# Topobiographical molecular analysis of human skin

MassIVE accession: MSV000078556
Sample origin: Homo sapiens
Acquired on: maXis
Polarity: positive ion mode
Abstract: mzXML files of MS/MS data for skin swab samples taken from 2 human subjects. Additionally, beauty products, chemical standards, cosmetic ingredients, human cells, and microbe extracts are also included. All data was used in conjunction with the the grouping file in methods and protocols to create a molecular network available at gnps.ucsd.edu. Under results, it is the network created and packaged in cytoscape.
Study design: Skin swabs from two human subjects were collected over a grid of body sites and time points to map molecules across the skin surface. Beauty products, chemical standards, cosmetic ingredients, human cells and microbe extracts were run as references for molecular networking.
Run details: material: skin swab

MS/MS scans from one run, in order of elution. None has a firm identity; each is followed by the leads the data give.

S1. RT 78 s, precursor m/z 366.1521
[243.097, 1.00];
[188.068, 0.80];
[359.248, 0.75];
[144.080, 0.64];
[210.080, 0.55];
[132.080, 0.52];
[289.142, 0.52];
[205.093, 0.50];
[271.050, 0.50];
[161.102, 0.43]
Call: Tentative composition C16H25NNaO7+. Another ion of the same compound would help confirm this.
Peaks:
m/z 289.142 C15H22NaO4+ loss of CH3NO3
m/z 144.080 C10H10N+
m/z 132.080 C9H10N+

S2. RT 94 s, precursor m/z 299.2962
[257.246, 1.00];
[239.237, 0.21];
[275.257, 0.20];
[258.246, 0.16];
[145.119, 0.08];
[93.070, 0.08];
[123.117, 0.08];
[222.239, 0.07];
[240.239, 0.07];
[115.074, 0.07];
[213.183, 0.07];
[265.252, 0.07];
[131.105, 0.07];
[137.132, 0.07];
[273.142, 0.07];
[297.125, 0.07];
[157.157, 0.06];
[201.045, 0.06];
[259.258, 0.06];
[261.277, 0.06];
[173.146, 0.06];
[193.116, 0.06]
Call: [M+H]+ of C19H38O2; a weak lead is Isopropyl palmitate, CCCCCCCCCCCCCCCC(=O)OC(C)C or something close to it.
Possible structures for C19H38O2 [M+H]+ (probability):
Isopropyl palmitate, CCCCCCCCCCCCCCCC(=O)OC(C)C, p=0.33
undecyl octanoate, CCCCCCCCCCCOC(=O)CCCCCCC, p=0.07
dodecyl heptanoate, CCCCCCCCCCCCOC(=O)CCCCCC, p=0.07
propan-2-yl 4,8,12-trimethyltridecanoate, CC(C)CCCC(C)CCCC(C)CCC(=O)OC(C)C, p=0.03
not listed, p=0.50
Peaks:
m/z 265.252 C18H33O+ loss of CH6O
m/z 257.246 C16H33O2+ loss of C3H6
m/z 239.237 C16H31O+ loss of C3H8O
m/z 213.183 C13H25O2+ loss of C6H14
m/z 157.157 C10H21O+ loss of C9H18O
m/z 137.132 C10H17+ loss of C9H22O2
m/z 131.105 C7H15O2+ loss of C12H24
m/z 123.117 C9H15+ loss of C10H24O2
m/z 115.074 C6H11O2+ loss of C13H28
m/z 93.070 C7H9+

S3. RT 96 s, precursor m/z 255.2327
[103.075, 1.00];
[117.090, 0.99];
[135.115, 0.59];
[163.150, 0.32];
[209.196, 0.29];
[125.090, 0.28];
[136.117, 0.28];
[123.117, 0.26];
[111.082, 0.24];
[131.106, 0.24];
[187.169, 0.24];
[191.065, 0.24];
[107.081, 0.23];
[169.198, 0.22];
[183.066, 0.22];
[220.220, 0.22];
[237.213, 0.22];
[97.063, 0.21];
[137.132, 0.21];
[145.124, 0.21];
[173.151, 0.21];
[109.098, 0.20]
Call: Likely formula C16H30O2 ([M+H]+, ion C16H31O2+).
Possible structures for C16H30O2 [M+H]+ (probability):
Citronellyl hexanoate, CCCCCC(=O)OCCC(C)CCC=C(C)C, p=0.20
not listed, p=0.80
Peaks:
m/z 187.169 C11H23O2+ loss of C5H8
m/z 173.151 C10H21O2+ loss of C6H10
m/z 137.132 C10H17+ loss of C6H14O2
m/z 135.115 C10H15+ loss of C6H16O2
m/z 131.106 C7H15O2+ loss of C9H16
m/z 123.117 C9H15+ loss of C7H16O2
m/z 117.090 C6H13O2+ loss of C10H18
m/z 111.082 C7H11O+ loss of C9H20O
m/z 103.075 C5H11O2+ loss of C11H20
m/z 97.063 C6H9O+ loss of C10H22O

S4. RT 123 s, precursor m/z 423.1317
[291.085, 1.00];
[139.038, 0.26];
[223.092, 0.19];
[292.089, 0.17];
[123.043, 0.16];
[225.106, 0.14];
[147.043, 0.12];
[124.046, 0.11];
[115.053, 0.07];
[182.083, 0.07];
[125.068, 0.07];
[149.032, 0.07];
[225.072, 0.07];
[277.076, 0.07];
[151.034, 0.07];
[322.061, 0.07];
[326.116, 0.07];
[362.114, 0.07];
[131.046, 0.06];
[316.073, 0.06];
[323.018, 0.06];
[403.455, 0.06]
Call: [M+H]+ of C20H22O10; a weak lead is Oc1ccc(C2Oc3cc(OC4OCC(O)C(O)C4O)cc(O)c3CC2O)cc1O or something close to it. Class: Flavonoids.
Possible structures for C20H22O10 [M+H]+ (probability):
OCC1OC(Oc2cc(O)c3c(c2)OC(c2ccc(O)c(O)c2)C(O)C3)C(O)C1O, p=0.15
OCC1OC(OC2Cc3c(O)cc(O)cc3OC2c2ccc(O)c(O)c2)C(O)C1O, p=0.10
Oc1ccc(C2Oc3cc(OC4OCC(O)C(O)C4O)cc(O)c3CC2O)cc1O, p=0.10
Oc1cc(O)c2c(c1)OC(c1ccc(O)c(O)c1)C(OC1OCC(O)C(O)C1O)C2, p=0.06
not listed, p=0.59
Peaks:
m/z 291.085 C15H15O6+ loss of C5H8O4
m/z 225.072 C11H13O5+ loss of C9H10O5
m/z 147.043 C9H7O2+
m/z 139.038 C7H7O3+
m/z 123.043 C7H7O2+
m/z 115.053 C9H7+

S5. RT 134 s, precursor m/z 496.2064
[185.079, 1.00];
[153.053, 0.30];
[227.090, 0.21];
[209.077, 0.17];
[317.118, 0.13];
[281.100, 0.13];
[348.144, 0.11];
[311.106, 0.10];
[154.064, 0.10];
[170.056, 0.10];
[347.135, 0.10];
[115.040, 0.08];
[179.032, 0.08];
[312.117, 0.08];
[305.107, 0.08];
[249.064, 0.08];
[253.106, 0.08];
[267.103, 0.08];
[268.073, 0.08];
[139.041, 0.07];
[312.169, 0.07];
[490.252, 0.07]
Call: [M+NH4]+ of C20H30O13; a weak lead is Kelampayoside A, COc1cc(OC2OC(COC3OCC(O)(CO)C3O)C(O)C(O)C2O)cc(OC)c1OC or something close to it.
Possible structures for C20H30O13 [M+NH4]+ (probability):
COc1cc(OC2OC(COC3OCC(O)C(O)C3O)C(O)C(O)C2O)cc(OC)c1OC, p=0.14
COc1cc(OC2OC(COC3OC(CO)C(O)C3O)C(O)C(O)C2O)cc(OC)c1OC, p=0.07
Kelampayoside A, COc1cc(OC2OC(COC3OCC(O)(CO)C3O)C(O)C(O)C2O)cc(OC)c1OC, p=0.06
not listed, p=0.73
Peaks:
m/z 348.144 C18H22NO6+ loss of C2H12O7
m/z 317.118 C14H21O8+ loss of C6H13NO5
m/z 305.107 C9H21O11+ loss of C11H13NO2
m/z 268.073 C19H10NO+
m/z 253.106 C13H17O5+
m/z 227.090 C11H15O5+
m/z 185.079 C9H13O4+
m/z 179.032 C9H7O4+
m/z 154.064 C11H8N+
m/z 153.053 C8H9O3+
m/z 115.040 C5H7O3+

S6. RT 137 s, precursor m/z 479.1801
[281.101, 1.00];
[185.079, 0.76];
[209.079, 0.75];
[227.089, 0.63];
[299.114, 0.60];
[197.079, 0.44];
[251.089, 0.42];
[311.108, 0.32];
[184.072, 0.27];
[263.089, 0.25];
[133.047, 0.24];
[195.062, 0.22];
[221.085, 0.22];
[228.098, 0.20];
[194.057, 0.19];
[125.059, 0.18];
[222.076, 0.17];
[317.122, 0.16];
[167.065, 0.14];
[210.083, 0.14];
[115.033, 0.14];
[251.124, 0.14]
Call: Likely Kelampayoside A, COc1cc(OC2OC(COC3OCC(O)(CO)C3O)C(O)C(O)C2O)cc(OC)c1OC or a close isomer (C20H30O13, [M+H]+). Class: Organooxygen compounds.
Possible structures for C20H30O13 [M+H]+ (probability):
Kelampayoside A, COc1cc(OC2OC(COC3OCC(O)(CO)C3O)C(O)C(O)C2O)cc(OC)c1OC, p=0.23
COc1cc(OC2OC(COC3OCC(O)C(O)C3O)C(O)C(O)C2O)cc(OC)c1OC, p=0.03
not listed, p=0.74
Peaks:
m/z 317.122 C14H21O8+ loss of C6H10O5
m/z 311.108 C15H19O7+ loss of C5H12O6
m/z 299.114 C14H19O7+ loss of C6H12O6
m/z 281.101 C14H17O6+ loss of C6H14O7
m/z 263.089 C14H15O5+
m/z 251.124 C14H19O4+
m/z 251.089 C13H15O5+
m/z 227.089 C11H15O5+
m/z 209.079 C11H13O4+
m/z 197.079 C10H13O4+
m/z 195.062 C10H11O4+
m/z 185.079 C9H13O4+
m/z 133.047 C5H9O4+
m/z 125.059 C7H9O2+

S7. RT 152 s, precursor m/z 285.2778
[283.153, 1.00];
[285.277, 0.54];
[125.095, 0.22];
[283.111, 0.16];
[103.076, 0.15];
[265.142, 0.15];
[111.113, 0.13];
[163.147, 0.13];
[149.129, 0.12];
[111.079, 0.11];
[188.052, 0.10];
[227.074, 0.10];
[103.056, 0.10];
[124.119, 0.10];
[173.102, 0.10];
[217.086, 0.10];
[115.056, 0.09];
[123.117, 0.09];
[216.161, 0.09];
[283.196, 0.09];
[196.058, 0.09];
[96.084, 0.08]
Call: Tentative composition C18H37O2+. A better scan would help confirm this. Much of the strong signal is not assigned to this ion.

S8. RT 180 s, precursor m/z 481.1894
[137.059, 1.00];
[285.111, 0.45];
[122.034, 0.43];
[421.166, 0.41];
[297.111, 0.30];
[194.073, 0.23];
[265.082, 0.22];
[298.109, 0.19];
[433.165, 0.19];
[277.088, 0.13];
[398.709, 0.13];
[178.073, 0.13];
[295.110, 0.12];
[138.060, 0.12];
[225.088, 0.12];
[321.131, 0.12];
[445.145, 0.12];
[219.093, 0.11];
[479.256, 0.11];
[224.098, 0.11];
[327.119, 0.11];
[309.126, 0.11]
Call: Tentative composition C27H29O8+. A better scan would help confirm this.
Peaks:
m/z 433.165 C26H25O6+ loss of CH4O2
m/z 421.166 C25H25O6+ loss of C2H4O2
m/z 327.119 C19H19O5+ loss of C8H10O3
m/z 321.131 C17H21O6+ loss of C10H8O2
m/z 297.111 C18H17O4+ loss of C9H12O4
m/z 285.111 C17H17O4+ loss of C10H12O4
m/z 265.082 C17H13O3+
m/z 225.088 C15H13O2+
m/z 137.059 C8H9O2+

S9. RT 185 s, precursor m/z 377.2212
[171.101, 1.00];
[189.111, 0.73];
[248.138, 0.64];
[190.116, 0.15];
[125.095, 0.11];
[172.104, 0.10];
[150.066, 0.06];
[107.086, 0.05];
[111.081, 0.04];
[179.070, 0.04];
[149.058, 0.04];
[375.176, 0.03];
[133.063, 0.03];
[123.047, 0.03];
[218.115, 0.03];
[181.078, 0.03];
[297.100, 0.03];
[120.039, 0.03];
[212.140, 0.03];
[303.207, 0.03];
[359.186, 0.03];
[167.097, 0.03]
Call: Tentative composition C18H33O8+.
Peaks:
m/z 189.111 C9H17O4+ loss of C9H16O4
m/z 171.101 C9H15O3+
m/z 125.095 C8H13O+
m/z 111.081 C7H11O+
m/z 107.086 C8H11+

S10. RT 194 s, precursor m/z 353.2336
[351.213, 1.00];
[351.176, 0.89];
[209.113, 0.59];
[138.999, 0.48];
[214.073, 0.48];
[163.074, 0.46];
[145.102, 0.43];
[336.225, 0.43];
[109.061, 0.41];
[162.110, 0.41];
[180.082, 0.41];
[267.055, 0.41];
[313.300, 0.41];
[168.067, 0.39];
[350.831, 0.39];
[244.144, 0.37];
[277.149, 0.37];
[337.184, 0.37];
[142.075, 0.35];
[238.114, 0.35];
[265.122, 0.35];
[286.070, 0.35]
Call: Tentative composition C20H33O5+. A better scan would help confirm this.

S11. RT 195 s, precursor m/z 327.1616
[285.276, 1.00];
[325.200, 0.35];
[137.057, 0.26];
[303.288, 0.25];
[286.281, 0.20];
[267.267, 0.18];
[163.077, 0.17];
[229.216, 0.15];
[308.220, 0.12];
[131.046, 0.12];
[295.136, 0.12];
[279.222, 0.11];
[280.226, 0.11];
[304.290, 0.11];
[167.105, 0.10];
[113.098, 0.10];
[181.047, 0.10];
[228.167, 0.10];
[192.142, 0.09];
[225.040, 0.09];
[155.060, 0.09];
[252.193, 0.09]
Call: Tentative composition C20H23O4+. A better scan would help confirm this. Much of the strong signal is not assigned to this ion.

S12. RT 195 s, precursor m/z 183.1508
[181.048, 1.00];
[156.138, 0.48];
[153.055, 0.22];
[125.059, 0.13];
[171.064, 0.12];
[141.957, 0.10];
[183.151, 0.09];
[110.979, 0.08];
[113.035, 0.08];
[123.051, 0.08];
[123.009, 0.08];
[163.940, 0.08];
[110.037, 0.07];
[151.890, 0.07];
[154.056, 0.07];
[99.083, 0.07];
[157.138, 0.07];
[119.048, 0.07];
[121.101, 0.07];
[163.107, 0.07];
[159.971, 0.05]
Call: Tentative composition C10H19N2O+. A better scan would help confirm this. Much of the strong signal is not assigned to this ion.

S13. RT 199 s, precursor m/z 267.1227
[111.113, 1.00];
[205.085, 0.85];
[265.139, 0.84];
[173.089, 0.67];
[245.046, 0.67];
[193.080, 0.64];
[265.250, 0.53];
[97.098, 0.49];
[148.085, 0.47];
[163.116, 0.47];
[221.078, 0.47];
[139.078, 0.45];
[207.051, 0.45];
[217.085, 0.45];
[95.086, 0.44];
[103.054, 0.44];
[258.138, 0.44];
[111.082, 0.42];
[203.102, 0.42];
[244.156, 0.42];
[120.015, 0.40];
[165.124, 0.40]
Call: Tentative composition C14H19O5+. A better scan would help confirm this.

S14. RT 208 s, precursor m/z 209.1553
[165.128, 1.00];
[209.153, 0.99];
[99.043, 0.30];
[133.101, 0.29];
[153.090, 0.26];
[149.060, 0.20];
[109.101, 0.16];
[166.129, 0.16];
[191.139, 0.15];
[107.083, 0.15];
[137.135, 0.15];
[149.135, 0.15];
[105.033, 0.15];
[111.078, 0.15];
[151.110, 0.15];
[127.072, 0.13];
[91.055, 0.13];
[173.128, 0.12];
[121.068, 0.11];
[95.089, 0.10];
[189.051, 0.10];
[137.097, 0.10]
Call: Tentative composition C13H21O2+.
Possible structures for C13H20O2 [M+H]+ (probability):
CC1CC=C2C(C)(C)CC(=O)CC2(C)O1, p=0.10
CC1=CC(=O)CC(C)(C)C1C=CC(C)O, p=0.06
CC1=CC(=O)CC(C)(C)C1=CCC(C)O, p=0.04
not listed, p=0.80
Peaks:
m/z 209.153 C13H21O2+ precursor
m/z 165.128 C11H17O+ loss of C2H4O
m/z 153.090 C9H13O2+ loss of C4H8
m/z 151.110 C10H15O+ loss of C3H6O
m/z 133.101 C10H13+ loss of C3H8O2
m/z 111.078 C7H11O+ loss of C6H10O
m/z 109.101 C8H13+ loss of C5H8O2
m/z 107.083 C8H11+ loss of C5H10O2
m/z 105.033 C7H5O+ loss of C6H16O
m/z 99.043 C5H7O2+ loss of C8H14
m/z 91.055 C7H7+ loss of C6H14O2

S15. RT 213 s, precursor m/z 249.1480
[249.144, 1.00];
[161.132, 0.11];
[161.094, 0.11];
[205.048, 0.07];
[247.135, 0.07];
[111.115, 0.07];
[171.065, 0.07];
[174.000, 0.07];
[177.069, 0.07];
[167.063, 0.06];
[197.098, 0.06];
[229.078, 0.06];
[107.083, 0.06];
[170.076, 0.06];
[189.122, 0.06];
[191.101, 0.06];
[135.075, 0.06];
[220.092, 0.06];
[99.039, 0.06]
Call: Tentative composition C15H21O3+.
